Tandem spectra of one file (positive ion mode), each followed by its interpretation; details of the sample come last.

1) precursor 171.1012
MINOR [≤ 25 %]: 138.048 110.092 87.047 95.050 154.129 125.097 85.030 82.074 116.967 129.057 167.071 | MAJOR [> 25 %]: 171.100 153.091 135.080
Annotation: The ion is C9H15O3+. Much of the strong signal is not assigned to this ion. Eluted at 126 s.

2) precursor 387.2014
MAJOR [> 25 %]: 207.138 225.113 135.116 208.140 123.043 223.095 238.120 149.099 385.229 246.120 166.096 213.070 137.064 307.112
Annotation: Best ion formula, uncertain: C19H31O8+. This scan alone may not settle the call. Much of the strong signal is not assigned to this ion. Eluted at 134 s.

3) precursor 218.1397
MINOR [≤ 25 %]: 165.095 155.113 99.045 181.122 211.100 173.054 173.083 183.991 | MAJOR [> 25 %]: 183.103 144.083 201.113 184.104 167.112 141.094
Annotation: The ion is C10H20NO4+. Much of the strong signal is not assigned to this ion. Eluted at 130 s.

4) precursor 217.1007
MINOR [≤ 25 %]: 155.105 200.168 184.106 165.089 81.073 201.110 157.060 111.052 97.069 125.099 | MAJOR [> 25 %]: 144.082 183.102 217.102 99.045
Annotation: Low-mass fragments fit 99.045 C5H7O2+. No confident formula. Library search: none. Eluted at 125 s.

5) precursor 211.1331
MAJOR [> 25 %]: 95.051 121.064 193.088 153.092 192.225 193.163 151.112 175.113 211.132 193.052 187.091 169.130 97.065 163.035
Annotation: The ion is C12H19O3+. Much of the strong signal is not assigned to this ion. Eluted at 131 s.

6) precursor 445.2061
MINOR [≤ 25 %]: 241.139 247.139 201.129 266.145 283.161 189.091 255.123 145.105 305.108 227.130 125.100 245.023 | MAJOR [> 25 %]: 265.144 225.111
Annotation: Best ion formula, uncertain: C21H33O10+. This scan alone may not settle the call. Eluted at 127 s.

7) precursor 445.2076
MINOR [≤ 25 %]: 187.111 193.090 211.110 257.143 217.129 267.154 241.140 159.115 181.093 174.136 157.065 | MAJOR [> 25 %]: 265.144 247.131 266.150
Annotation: Best ion formula, uncertain: C21H33O10+. This scan alone may not settle the call. Eluted at 133 s.

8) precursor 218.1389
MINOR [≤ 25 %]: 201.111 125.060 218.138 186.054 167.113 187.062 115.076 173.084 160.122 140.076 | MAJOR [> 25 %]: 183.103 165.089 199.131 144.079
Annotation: The ion is C10H20NO4+. Much of the strong signal is not assigned to this ion. Eluted at 132 s.

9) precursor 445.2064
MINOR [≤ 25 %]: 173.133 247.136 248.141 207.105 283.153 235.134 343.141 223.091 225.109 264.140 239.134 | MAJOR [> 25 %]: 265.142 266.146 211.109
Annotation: Best ion formula, uncertain: C21H33O10+. This scan alone may not settle the call. Eluted at 128 s.

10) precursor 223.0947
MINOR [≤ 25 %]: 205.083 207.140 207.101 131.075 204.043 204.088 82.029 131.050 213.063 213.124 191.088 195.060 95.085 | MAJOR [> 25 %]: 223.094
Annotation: Best ion formula, uncertain: C10H16NaO4+. Eluted at 132 s.

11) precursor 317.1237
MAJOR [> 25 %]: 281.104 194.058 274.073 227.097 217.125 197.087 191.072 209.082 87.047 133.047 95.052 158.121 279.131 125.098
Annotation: Best ion formula, uncertain: C14H21O8+. Much of the strong signal is not assigned to this ion. Eluted at 131 s.

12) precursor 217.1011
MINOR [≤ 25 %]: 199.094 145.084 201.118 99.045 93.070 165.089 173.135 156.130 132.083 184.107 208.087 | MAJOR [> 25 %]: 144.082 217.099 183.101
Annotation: Low-mass fragments fit 99.045 C5H7O2+, 93.070 C7H9+. No confident formula. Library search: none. Eluted at 126 s.

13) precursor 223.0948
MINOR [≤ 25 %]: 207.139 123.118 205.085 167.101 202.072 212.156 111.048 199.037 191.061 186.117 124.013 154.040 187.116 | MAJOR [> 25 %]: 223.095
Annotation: Best ion formula, uncertain: C10H16NaO4+. Eluted at 128 s.

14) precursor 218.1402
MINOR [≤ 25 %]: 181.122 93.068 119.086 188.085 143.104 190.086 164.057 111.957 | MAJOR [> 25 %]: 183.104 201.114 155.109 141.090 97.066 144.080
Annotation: The ion is C10H20NO4+. This scan alone may not settle the call. Much of the strong signal is not assigned to this ion. Eluted at 133 s.

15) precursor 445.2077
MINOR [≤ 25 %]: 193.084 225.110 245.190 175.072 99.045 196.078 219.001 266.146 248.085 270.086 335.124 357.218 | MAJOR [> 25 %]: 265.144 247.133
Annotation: Best ion formula, uncertain: C21H33O10+. This scan alone may not settle the call. Eluted at 134 s.

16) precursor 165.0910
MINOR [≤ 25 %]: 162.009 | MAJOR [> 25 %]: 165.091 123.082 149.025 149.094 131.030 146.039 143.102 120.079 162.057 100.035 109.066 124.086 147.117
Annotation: No confident formula. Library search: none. Eluted at 125 s.

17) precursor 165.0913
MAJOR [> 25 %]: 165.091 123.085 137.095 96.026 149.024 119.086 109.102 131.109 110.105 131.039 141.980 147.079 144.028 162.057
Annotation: Ion C10H13O2+, likely [M+H]+ of C10H12O2; structure open. Much of the strong signal is not assigned to this ion. Eluted at 132 s.

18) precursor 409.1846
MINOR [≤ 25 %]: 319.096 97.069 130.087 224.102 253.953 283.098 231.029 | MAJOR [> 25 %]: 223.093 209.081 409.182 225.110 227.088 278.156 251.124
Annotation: Low-mass fragments fit 130.087 C6H12NO2+. No confident formula. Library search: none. Eluted at 125 s.

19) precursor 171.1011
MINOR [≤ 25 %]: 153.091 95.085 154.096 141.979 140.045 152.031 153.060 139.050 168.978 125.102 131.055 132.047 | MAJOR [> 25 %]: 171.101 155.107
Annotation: Best ion formula, uncertain: C9H15O3+. Eluted at 131 s.

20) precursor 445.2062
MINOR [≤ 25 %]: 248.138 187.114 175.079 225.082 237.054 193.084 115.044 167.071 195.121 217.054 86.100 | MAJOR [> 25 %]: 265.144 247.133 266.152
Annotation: Best ion formula, uncertain: C21H33O10+. This scan alone may not settle the call. Eluted at 135 s.

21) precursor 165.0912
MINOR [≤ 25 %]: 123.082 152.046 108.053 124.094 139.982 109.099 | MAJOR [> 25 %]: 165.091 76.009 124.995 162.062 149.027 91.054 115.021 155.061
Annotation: Ion C10H13O2+, likely [M+H]+ of C10H12O2; structure open. Much of the strong signal is not assigned to this ion. Eluted at 129 s.

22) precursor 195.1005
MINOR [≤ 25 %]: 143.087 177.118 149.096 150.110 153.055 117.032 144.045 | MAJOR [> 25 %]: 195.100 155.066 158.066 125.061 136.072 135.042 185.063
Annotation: Best ion formula, uncertain: C9H16NaO3+. This scan alone may not settle the call. Much of the strong signal is not assigned to this ion. Eluted at 132 s.

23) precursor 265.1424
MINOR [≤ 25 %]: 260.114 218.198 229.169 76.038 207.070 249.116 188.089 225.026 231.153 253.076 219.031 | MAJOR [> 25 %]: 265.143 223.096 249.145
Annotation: Best ion formula, uncertain: C15H21O4+. This scan alone may not settle the call. Much of the strong signal is not assigned to this ion. Eluted at 125 s.

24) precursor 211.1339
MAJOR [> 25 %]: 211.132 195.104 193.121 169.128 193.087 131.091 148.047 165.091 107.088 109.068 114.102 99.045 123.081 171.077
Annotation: Best ion formula, uncertain: C12H19O3+. Much of the strong signal is not assigned to this ion. Eluted at 135 s.

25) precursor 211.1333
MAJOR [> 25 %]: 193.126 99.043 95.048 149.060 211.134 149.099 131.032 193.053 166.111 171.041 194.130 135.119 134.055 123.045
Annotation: The ion is C12H19O3+. Much of the strong signal is not assigned to this ion. Eluted at 134 s.

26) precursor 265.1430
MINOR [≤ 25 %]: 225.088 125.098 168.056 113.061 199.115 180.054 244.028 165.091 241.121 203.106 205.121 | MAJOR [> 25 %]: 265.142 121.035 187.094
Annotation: Best ion formula, uncertain: C15H21O4+. Much of the strong signal is not assigned to this ion. Eluted at 127 s.

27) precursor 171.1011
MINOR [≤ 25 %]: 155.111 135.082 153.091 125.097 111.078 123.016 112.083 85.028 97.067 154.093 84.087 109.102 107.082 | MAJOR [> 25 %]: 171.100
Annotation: Neutral losses: H2O to 153.091. Low-mass fragments fit 125.097 C8H13O+, 109.102 C8H13+, 85.028 C4H5O2+. No confident formula. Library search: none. Eluted at 128 s.

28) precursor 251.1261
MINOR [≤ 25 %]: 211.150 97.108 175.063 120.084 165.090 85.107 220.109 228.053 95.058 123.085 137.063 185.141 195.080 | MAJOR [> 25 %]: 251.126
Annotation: Best ion formula, uncertain: C12H20NaO4+. Eluted at 135 s.

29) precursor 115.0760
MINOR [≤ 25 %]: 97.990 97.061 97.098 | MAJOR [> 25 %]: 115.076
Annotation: The ion is C6H11O2+. This scan alone may not settle the call. Eluted at 128 s.

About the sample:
Sample origin: Homo sapiens
Instrument: maXis
Preparation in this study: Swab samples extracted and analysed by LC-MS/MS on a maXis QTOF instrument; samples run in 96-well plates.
Sample: material: skin of right hand
Project: Amazon skin and environmental samples
Repository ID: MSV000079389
